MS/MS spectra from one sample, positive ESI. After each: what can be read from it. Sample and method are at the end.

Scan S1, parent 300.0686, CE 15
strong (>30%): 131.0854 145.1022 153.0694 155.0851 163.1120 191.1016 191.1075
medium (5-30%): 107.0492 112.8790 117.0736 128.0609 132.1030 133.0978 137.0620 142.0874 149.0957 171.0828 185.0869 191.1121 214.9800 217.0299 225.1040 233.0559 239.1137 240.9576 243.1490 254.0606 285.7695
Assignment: Small ions: 142.0874 C7H12NO2+, 132.1030 C6H14NO2+. It comes off at 3.7 min.

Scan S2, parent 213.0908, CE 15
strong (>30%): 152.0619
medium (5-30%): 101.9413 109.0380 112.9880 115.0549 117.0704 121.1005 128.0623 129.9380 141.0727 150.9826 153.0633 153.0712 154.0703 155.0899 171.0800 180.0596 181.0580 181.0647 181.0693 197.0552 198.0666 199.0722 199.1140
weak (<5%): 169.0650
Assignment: Ion C14H13O2+, likely [M+H]+ of C14H12O2; structure open. (p = 0.70) The spectrum may be mixed. It comes off at 3.8 min.
Possible structures for C14H14O3 [M+H-H2O]+ (probability): Kawain, COC1=CC(=O)OC(C=Cc2ccccc2)C1 10%; not listed 90%
Fragment ions: 115.0549 = C9H7+ (loss of C5H6O2); 117.0704 = C9H9+ (loss of C5H4O2); 153.0712 = C12H9+ (loss of C2H4O2); 169.0650 = C12H9O+ (loss of C2H4O); 171.0800 = C12H11O+ (loss of C2H2O); 181.0647 = C13H9O+ (loss of CH4O)

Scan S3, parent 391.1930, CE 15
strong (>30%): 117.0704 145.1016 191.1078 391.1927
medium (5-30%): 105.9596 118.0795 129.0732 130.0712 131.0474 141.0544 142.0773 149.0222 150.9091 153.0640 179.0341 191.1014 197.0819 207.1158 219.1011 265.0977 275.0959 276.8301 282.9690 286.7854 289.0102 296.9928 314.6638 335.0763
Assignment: Small ions: 145.1016 C11H13+, 117.0704 C9H9+. It comes off at 4.3 min.

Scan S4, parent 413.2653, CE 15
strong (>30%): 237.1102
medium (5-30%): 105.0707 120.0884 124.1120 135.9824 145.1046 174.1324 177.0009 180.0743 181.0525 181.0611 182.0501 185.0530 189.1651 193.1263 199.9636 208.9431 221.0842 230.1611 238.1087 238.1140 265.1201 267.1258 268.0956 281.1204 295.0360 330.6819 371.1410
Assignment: Small ions: 124.1120 C8H14N+, 105.0707 C8H9+. The spectrum may be mixed. It comes off at 4.4 min.

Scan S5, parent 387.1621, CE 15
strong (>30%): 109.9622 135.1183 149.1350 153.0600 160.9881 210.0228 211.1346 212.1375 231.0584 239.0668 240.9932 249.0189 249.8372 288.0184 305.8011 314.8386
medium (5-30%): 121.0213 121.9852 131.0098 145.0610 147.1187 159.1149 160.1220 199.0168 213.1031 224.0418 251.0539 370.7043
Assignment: Ion formula C16H28NaO9+; adduct and structure open. Another ion of the same compound would help confirm this. Some main peaks are unassigned, so the spectrum may be mixed. It comes off at 4.6 min.

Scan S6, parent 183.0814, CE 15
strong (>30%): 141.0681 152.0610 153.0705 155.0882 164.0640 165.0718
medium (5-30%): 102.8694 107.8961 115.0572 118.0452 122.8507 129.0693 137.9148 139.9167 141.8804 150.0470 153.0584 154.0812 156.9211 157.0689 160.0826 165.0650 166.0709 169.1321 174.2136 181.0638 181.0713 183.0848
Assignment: Tentative composition C13H11O+. It comes off at 5.5 min.

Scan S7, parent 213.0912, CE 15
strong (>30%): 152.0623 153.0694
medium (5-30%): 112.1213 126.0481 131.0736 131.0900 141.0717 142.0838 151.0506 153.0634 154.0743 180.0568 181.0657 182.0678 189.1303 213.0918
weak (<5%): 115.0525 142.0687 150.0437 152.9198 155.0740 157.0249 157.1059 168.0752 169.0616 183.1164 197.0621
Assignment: Ion formula C14H13O2+; adduct and structure open. A better scan would help confirm this. (p = 0.97). It comes off at 5.8 min.
Possible structures for C14H14O3 [M+H-H2O]+ (probability): Kawain, COC1=CC(=O)OC(C=Cc2ccccc2)C1 30%; not listed 70%
Fragment ions: 153.0694 = C12H9+ (loss of C2H4O2); 181.0657 = C13H9O+ (loss of CH4O); 213.0918 = C14H13O2+ (precursor)

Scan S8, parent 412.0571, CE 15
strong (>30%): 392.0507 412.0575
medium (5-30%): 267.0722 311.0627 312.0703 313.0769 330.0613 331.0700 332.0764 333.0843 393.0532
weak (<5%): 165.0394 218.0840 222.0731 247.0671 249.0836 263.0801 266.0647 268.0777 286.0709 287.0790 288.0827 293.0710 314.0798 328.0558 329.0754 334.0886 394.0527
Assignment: [M+H]+ of C17H12F3N3O4S; a weak lead is Carboxylic acid celecoxib, NS(=O)(=O)c1ccc(-n2nc(C(F)(F)F)cc2-c2ccc(C(=O)O)cc2)cc1 or something close to it. Class: Azoles. (p = 0.53). It comes off at 6.8 min.
Possible structures for C17H12F3N3O4S [M+H]+ (probability): Carboxylic acid celecoxib, NS(=O)(=O)c1ccc(-n2nc(C(F)(F)F)cc2-c2ccc(C(=O)O)cc2)cc1 48%; not listed 52%
Fragment ions: 287.0790 = C16H10F3N2+ (loss of CH3NO4S); 293.0710 = C14H11F2N2O3+ (loss of C3H2FNOS); 313.0769 = C17H11F2N2O2+ (loss of H2FNO2S); 330.0613 = C17H13FNO3S+ (loss of F2N2O); 333.0843 = C17H12F3N2O2+ (loss of HNO2S); 392.0507 = C17H12F2N3O4S+ (loss of HF); 412.0575 = C17H13F3N3O4S+ (precursor)

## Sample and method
MS platform: Waters SYNAPT G2-S
